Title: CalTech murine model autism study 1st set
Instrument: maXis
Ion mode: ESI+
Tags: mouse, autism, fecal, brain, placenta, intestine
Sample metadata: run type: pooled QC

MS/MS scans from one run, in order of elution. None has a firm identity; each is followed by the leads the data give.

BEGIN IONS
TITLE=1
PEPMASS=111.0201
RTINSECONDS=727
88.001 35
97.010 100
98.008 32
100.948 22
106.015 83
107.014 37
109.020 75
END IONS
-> Ion formula probably C2H8O3P+. This scan alone may not settle the call. Some main peaks are unassigned, so the spectrum may be mixed.

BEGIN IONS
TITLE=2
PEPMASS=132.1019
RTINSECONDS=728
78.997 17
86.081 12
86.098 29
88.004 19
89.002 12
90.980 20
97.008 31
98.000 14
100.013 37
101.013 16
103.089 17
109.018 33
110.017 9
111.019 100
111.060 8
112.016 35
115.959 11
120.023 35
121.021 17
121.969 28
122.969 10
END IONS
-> Ion formula probably C6H14NO2+. Some main peaks are unassigned, so the spectrum may be mixed.

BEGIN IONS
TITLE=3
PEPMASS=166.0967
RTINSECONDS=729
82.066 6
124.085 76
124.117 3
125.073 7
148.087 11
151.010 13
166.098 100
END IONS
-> Ion formula probably C8H12N3O+. This scan alone may not settle the call.

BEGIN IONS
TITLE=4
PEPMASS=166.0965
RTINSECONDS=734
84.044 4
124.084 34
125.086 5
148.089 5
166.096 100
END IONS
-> Ion formula probably C8H12N3O+. This scan alone may not settle the call.

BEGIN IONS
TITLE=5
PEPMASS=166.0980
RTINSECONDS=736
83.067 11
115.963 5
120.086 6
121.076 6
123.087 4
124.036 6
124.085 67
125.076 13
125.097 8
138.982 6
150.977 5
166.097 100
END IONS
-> Ion formula probably C8H12N3O+. This scan alone may not settle the call.

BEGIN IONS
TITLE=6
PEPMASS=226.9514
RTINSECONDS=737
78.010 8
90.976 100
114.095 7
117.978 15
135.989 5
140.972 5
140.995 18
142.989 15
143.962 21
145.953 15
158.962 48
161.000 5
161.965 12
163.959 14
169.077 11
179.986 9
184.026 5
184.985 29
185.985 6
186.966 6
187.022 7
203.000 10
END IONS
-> Reads as inorganic or metal-containing ion. This scan alone may not settle the call. Estimated probability 0.77.

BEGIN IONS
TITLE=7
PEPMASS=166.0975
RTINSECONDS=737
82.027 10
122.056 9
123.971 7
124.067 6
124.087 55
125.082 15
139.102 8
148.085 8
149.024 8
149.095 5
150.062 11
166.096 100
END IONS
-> Ion formula C8H12N3O+; adduct and structure open. This scan alone may not settle the call.

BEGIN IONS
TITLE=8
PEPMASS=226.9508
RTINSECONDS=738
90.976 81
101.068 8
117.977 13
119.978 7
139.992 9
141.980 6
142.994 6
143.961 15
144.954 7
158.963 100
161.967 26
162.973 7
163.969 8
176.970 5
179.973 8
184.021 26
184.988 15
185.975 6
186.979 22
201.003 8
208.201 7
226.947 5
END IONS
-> Reads as inorganic or metal-containing ion. This scan alone may not settle the call. Estimated probability 0.78.

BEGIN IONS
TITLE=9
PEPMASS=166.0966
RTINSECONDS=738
109.072 5
122.071 4 C6H8N3+ (C2H4O lost)
124.087 29 C6H10N3+ (C2H2O lost)
125.092 11
127.059 3
148.086 2 C8H10N3+ (H2O lost)
149.080 4
151.010 4
154.945 5
166.097 100 precursor
END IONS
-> Ion formula probably C8H12N3O+. This scan alone may not settle the call. Estimated probability 0.72.

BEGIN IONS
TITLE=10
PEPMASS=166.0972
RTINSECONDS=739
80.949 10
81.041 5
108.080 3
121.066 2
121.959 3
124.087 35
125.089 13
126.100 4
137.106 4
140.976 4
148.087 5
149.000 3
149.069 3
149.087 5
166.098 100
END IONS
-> C8H12N3O+; most likely C8H11N3O as [M+H]+. No structure assigned.

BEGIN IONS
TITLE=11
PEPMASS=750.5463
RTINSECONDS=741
129.057 16 C9H7N+•
164.014 34
184.076 32 C12H10NO+
203.180 18 C15H23+
266.281 27 C18H36N+
325.220 12
330.284 13
361.277 39 C26H35N+•
385.267 15
387.288 13 C25H39O3+
390.276 14
577.524 30 C40H67NO+•
578.505 18
605.547 21 C39H73O4+ (C4H4NO3P lost)
606.559 21 C42H72NO+ (CH5O6P lost)
609.524 20 C41H69O3+ (C2H8NO4P lost)
611.539 12 C41H71O3+ (C2H6NO4P lost)
680.951 16
747.513 35
747.573 20
748.517 30
750.536 100 precursor
END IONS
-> Ion formula probably C43H77NO7P+. This scan alone may not settle the call. Estimated probability 0.82.

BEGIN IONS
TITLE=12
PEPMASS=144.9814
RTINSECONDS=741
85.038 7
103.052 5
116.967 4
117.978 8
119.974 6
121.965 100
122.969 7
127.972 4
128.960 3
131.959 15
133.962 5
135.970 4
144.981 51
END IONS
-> Reads as inorganic or metal-containing ion. Estimated probability 0.80.

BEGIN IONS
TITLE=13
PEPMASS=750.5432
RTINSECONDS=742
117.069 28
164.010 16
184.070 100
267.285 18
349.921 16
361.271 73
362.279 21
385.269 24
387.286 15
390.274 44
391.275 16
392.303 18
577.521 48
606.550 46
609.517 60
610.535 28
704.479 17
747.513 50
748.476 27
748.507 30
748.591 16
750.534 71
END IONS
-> By mass alone: 117.069 C9H9+.

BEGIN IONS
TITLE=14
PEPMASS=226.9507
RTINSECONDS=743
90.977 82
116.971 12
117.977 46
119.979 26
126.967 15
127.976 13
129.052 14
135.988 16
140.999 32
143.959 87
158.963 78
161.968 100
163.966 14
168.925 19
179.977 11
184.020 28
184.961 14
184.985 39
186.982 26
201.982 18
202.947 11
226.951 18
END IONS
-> Reads as inorganic or metal-containing ion. Estimated probability 0.80.

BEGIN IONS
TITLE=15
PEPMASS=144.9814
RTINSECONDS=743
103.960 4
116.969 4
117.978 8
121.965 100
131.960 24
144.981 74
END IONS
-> Reads as inorganic or metal-containing ion. Estimated probability 0.80.

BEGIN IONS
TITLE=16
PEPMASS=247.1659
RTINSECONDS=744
117.982 8
124.085 100 C6H10N3+ (C6H9N3 lost)
138.096 10
161.978 9
181.975 18
189.102 10
212.883 15
229.148 10
235.820 11
247.166 12 precursor
END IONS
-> Ion formula C12H19N6+; adduct and structure open. This scan alone may not settle the call. Estimated probability 0.97.

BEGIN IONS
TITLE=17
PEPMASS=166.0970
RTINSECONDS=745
80.949 4
108.055 4 C5H6N3+ (C3H6O lost)
120.977 6
123.090 6 C7H11N2+ (HNCO lost)
124.085 27 C6H10N3+ (C2H2O lost)
125.090 10
149.091 6
150.057 3
151.049 4
166.097 100 precursor
END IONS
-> C8H12N3O+; most likely C8H11N3O as [M+H]+. No structure assigned. This scan alone may not settle the call. Estimated probability 0.73.
Ranked candidates for C8H11N3O [M+H]+: N-(2,5-dimethylpyrimidin-4-yl)acetamide, CC(=O)Nc1nc(C)ncc1C (in silico): 0.06; CC(=O)Nc1cnc(C)nc1C (in silico): 0.03; CC(=O)Nc1nc(C)cnc1C (in silico): 0.03; something else: 0.88

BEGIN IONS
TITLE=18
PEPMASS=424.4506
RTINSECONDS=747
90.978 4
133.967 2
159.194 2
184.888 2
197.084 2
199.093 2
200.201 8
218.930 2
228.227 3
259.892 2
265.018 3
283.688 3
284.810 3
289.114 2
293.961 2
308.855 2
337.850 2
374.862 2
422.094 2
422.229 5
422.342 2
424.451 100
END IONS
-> Ion formula probably C28H58NO+.

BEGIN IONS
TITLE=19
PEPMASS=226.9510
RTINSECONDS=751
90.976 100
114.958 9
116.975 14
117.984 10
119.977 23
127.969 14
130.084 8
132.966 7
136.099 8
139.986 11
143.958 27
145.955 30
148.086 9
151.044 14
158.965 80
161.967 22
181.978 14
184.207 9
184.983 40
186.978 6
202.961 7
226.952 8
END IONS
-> Reads as inorganic or metal-containing ion. This scan alone may not settle the call. Estimated probability 0.78.

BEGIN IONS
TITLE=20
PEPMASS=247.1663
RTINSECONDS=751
80.945 10
82.944 13
124.086 100 C6H10N3+ (C6H9N3 lost)
148.088 13 C8H10N3+ (C4H9N3 lost)
160.991 10
162.130 18
163.002 10
188.987 9
190.987 7
194.850 8
204.968 9
219.095 9
END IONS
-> Ion formula probably C12H19N6+. This scan alone may not settle the call. Estimated probability 0.90.

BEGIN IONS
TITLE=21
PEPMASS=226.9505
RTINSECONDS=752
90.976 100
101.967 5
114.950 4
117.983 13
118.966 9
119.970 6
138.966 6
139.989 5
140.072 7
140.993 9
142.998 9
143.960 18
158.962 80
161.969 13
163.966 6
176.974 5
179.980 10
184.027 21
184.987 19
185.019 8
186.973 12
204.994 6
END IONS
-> Reads as inorganic or metal-containing ion. Estimated probability 0.80.

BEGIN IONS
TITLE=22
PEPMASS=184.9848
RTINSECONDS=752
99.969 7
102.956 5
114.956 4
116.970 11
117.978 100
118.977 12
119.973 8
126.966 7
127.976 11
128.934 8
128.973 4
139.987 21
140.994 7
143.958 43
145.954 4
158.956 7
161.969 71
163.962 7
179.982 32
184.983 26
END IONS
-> Reads as inorganic or metal-containing ion. Estimated probability 0.80.
